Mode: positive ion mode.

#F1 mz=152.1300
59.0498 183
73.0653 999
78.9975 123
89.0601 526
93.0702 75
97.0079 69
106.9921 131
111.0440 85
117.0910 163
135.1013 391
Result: Fragments with one fitting formula: 93.0702 C7H9+. RT = 250 s

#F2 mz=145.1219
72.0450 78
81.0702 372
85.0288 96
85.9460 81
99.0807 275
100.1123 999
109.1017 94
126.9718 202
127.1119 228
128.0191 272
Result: Ion C8H17O2+, likely [M+H]+ of C8H16O2; structure open. Much of the strong signal is not assigned to this ion. RT = 251 s

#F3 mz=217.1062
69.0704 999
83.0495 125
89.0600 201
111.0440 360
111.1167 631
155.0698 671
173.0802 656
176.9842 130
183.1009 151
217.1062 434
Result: Ion C10H17O5+, likely [M+H]+ of C10H16O5; structure open. Estimated probability 0.88. RT = 253 s.
Candidates, with the chance of each: 0.30 Lactone G (AA-DEG), O=C1CCCCC(=O)OCCOCCO1 as [M+H]+; 0.10 bis(2-hydroxyethyl) hexanedioate, O=C(CCCCC(=O)OCCO)OCCO as [M+H-H2O]+; 0.03 6-[2-(2-hydroxyethoxy)ethoxy]-6-oxohexanoic acid, O=C(O)CCCCC(=O)OCCOCCO as [M+H-H2O]+; 0.57 none of these
Peaks: 69.0704 C5H9+; 83.0495 C5H7O+; 89.0600 C4H9O2+; 111.0440 C6H7O2+; 111.1167 C8H15+; 155.0698 C8H11O3+; 173.0802 C8H13O4+; 217.1062 C10H17O5+ precursor

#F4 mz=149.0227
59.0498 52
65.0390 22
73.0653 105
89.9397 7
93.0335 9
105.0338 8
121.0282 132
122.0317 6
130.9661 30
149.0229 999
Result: Ion formula C8H5O3+; adduct and structure open. A better scan would help confirm this. RT = 254 s

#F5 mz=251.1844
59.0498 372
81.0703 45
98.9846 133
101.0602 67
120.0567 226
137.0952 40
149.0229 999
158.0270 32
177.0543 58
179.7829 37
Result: Fragments with one fitting formula: 59.0498 C3H7O+. RT = 254 s

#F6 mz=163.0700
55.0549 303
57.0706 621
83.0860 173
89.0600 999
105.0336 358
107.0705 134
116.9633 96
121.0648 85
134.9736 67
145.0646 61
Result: Fragments with one fitting formula: 107.0705 C4H11O3+, 89.0600 C4H9O2+. Often a marker: 89.0600 (polyethylene glycol unit); isomers are possible. RT = 255 s

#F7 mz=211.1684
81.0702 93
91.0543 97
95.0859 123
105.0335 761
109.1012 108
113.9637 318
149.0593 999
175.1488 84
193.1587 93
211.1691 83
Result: Ion C13H23O2+, likely [M+H]+ of C13H22O2; structure open. Much of the strong signal is not assigned to this ion. RT = 256 s

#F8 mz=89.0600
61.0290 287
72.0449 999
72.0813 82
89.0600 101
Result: Ion formula C4H9O2+; adduct and structure open. A better scan would help confirm this. Much of the strong signal is not assigned to this ion. RT = 257 s

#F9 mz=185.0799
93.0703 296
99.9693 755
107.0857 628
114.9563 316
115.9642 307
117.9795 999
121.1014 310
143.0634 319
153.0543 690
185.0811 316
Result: Ion C9H13O4+, likely [M+H]+ of C9H12O4; structure open. Much of the strong signal is not assigned to this ion. RT = 258 s

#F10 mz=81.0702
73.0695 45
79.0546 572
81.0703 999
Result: Best ion formula, uncertain: C6H9+. RT = 258 s

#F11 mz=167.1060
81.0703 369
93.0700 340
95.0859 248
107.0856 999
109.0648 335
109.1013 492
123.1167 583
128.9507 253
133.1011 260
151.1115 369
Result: Ion C10H15O2+, likely [M+H]+ of C10H14O2; structure open. Estimated probability 0.76. RT = 259 s.
Candidates for C10H14O2 [M+H]+, with the chance of each: 0.07 Nepetalactone, CC1=COC(=O)C2C(C)CCC12; 0.04 Wine lactone, CC1=CC2OC(=O)C(C)C2CC1; 0.89 none of these
Peaks: 81.0703 C6H9+; 93.0700 C7H9+; 95.0859 C7H11+; 107.0856 C8H11+; 109.0648 C7H9O+; 109.1013 C8H13+; 123.1167 C9H15+

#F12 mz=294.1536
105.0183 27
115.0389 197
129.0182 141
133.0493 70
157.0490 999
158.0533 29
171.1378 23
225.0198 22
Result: Likely Triethyl citrate, CCOC(=O)CC(O)(CC(=O)OCC)C(=O)OCC (C12H20O7, [M+NH4]+). Estimated probability 0.88. RT = 260 s.
Candidates for C12H20O7 [M+NH4]+, with the chance of each: 0.88 Triethyl citrate, CCOC(=O)CC(O)(CC(=O)OCC)C(=O)OCC; 0.12 none of these
Peaks: 115.0389 C5H7O3+; 129.0182 C5H5O4+; 133.0493 C5H9O4+; 157.0490 C7H9O4+

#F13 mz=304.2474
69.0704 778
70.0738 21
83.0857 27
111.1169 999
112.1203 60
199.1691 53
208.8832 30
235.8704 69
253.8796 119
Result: Tentatively 2,2,4-Trimethyl-1,3-pentadienol diisobutyrate, CC(C)C(=O)OCC(C)(C)C(OC(=O)C(C)C)C(C)C (C16H30O4, [M+NH4]+). Estimated probability 0.65. RT = 260 s.
Candidates for C16H30O4 [M+NH4]+, with the chance of each: 0.65 2,2,4-Trimethyl-1,3-pentadienol diisobutyrate, CC(C)C(=O)OCC(C)(C)C(OC(=O)C(C)C)C(C)C; 0.04 (3-butanoyloxy-2,2,4-trimethylpentyl) butanoate, CCCC(=O)OCC(C)(C)C(OC(=O)CCC)C(C)C; 0.31 none of these
Peaks: 69.0704 C5H9+; 111.1169 C8H15+; 199.1691 C12H23O2+

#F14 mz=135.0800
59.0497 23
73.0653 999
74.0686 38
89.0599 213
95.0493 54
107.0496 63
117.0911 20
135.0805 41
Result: Ion formula C9H11O+; adduct and structure open. RT = 260 s

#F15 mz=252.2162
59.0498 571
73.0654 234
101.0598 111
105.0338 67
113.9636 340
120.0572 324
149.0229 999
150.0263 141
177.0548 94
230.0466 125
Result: Best ion formula, uncertain: C12H30NO4+. The call may need more than this one scan. Much of the strong signal is not assigned to this ion. RT = 260 s

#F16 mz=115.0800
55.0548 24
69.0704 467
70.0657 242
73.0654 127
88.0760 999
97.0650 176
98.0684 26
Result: No annotation. RT = 262 s

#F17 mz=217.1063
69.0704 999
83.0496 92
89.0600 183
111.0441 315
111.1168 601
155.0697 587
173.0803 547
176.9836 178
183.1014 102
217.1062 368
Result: Ion C10H17O5+, likely [M+H]+ of C10H16O5; structure open. Estimated probability 0.88. RT = 263 s.
Candidates, with the chance of each: 0.30 Lactone G (AA-DEG), O=C1CCCCC(=O)OCCOCCO1 as [M+H]+; 0.10 bis(2-hydroxyethyl) hexanedioate, O=C(CCCCC(=O)OCCO)OCCO as [M+H-H2O]+; 0.03 6-[2-(2-hydroxyethoxy)ethoxy]-6-oxohexanoic acid, O=C(O)CCCCC(=O)OCCOCCO as [M+H-H2O]+; 0.57 none of these
Peaks: 69.0704 C5H9+; 83.0496 C5H7O+; 89.0600 C4H9O2+; 111.0441 C6H7O2+; 111.1168 C8H15+; 155.0697 C8H11O3+; 173.0803 C8H13O4+; 217.1062 C10H17O5+ precursor

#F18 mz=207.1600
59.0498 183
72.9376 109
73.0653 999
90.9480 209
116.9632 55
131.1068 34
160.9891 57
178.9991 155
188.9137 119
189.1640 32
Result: Fragments with one fitting formula: 73.0653 C4H9O+, 59.0498 C3H7O+. RT = 263 s

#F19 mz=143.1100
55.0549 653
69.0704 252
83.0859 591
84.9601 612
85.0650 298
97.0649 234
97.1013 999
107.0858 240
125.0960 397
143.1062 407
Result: No annotation. RT = 264 s

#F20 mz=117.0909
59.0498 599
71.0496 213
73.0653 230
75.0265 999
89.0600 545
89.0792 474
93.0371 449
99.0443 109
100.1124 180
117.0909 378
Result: Ion formula C6H13O2+; adduct and structure open. Much of the strong signal is not assigned to this ion. RT = 265 s

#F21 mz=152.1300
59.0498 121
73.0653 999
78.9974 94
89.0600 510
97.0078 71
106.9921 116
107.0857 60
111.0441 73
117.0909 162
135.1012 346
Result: Fragments with one fitting formula: 107.0857 C8H11+. RT = 265 s

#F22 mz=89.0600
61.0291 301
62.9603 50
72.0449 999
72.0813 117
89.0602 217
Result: Ion formula C4H9O2+; adduct and structure open. A better scan would help confirm this. Much of the strong signal is not assigned to this ion. RT = 267 s

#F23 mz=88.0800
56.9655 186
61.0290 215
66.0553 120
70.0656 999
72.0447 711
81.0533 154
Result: Not annotated. RT = 269 s

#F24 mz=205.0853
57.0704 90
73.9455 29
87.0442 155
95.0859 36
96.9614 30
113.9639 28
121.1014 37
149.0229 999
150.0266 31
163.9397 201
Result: Tentatively Monobutyl phthalate, CCCCOC(=O)c1ccccc1C(=O)O (C12H14O4, [M+H-H2O]+). Estimated probability 0.64. RT = 269 s.
Candidates for C12H14O4 [M+H-H2O]+, with the chance of each: 0.64 Monobutyl phthalate, CCCCOC(=O)c1ccccc1C(=O)O; 0.36 none of these
Peaks: 57.0704 C4H9+; 87.0442 C4H7O2+; 149.0229 C8H5O3+

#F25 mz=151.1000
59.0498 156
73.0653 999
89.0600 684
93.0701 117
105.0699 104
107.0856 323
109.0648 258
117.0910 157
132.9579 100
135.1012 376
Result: Fragments with one fitting formula: 107.0856 C8H11+, 105.0699 C8H9+, 93.0701 C7H9+. RT = 269 s

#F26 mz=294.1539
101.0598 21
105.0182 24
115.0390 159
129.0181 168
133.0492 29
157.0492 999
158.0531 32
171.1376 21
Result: Likely Triethyl citrate, CCOC(=O)CC(O)(CC(=O)OCC)C(=O)OCC (C12H20O7, [M+NH4]+). Likely class: Carboxylic acids and derivatives. Estimated probability 0.88. RT = 271 s.
Candidates for C12H20O7 [M+NH4]+, with the chance of each: 0.88 Triethyl citrate, CCOC(=O)CC(O)(CC(=O)OCC)C(=O)OCC; 0.12 none of these
Peaks: 115.0390 C5H7O3+; 129.0181 C5H5O4+; 157.0492 C7H9O4+

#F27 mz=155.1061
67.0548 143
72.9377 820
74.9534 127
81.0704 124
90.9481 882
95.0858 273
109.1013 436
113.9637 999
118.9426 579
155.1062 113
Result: Ion C9H15O2+, likely [M+H]+ of C9H14O2; structure open. Much of the strong signal is not assigned to this ion. RT = 273 s

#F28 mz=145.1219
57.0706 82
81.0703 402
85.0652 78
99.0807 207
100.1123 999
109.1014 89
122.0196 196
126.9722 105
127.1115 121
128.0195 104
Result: Ion C8H17O2+, likely [M+H]+ of C8H16O2; structure open. Much of the strong signal is not assigned to this ion. RT = 273 s

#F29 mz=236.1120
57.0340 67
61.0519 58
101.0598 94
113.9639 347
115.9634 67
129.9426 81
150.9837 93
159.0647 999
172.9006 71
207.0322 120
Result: Tentatively triacetin, CC(=O)OCC(COC(C)=O)OC(C)=O (C9H14O6, [M+NH4]+). Estimated probability 0.56. RT = 273 s.
Candidates for C9H14O6 [M+NH4]+, with the chance of each: 0.56 triacetin, CC(=O)OCC(COC(C)=O)OC(C)=O; 0.08 1,1-diacetyloxypropan-2-yl acetate, CC(=O)OC(C)C(OC(C)=O)OC(C)=O; 0.36 none of these
Peaks: 57.0340 C3H5O+; 101.0598 C5H9O2+; 159.0647 C7H11O4+

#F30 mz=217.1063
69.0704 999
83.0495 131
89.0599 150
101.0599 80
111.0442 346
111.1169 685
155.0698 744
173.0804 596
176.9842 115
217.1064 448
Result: Ion C10H17O5+, likely [M+H]+ of C10H16O5; structure open. Estimated probability 0.88. RT = 274 s.
Candidates, with the chance of each: 0.30 Lactone G (AA-DEG), O=C1CCCCC(=O)OCCOCCO1 as [M+H]+; 0.10 bis(2-hydroxyethyl) hexanedioate, O=C(CCCCC(=O)OCCO)OCCO as [M+H-H2O]+; 0.03 6-[2-(2-hydroxyethoxy)ethoxy]-6-oxohexanoic acid, O=C(O)CCCCC(=O)OCCOCCO as [M+H-H2O]+; 0.57 none of these
Peaks: 69.0704 C5H9+; 83.0495 C5H7O+; 89.0599 C4H9O2+; 101.0599 C5H9O2+; 111.0442 C6H7O2+; 111.1169 C8H15+; 155.0698 C8H11O3+; 173.0804 C8H13O4+; 217.1064 C10H17O5+ precursor

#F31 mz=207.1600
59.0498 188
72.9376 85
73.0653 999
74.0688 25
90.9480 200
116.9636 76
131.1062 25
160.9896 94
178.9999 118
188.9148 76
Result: Fragments with one fitting formula: 73.0653 C4H9O+, 59.0498 C3H7O+. RT = 274 s

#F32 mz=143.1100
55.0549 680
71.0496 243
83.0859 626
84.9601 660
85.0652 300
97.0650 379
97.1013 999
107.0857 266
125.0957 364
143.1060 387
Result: No annotation. RT = 275 s

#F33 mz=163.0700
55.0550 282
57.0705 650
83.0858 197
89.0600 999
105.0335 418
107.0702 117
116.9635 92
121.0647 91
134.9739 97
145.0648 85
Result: Fragments with one fitting formula: 107.0702 C4H11O3+, 89.0600 C4H9O2+. Often a marker: 89.0600 (polyethylene glycol unit); isomers are possible. RT = 277 s

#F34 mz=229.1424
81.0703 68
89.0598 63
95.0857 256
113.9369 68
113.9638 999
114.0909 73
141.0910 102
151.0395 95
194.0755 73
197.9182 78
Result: Best ion formula, uncertain: C12H21O4+. This ion alone may not settle the call. Much of the strong signal is not assigned to this ion. RT = 277 s

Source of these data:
The study covers: Bacteria, Fungi
MS platform: Q Exactive Plus
Preparation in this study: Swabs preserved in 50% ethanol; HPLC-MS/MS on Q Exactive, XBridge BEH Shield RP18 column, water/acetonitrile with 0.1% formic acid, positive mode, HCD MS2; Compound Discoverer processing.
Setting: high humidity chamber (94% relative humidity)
Material: building material coupon swab
Study: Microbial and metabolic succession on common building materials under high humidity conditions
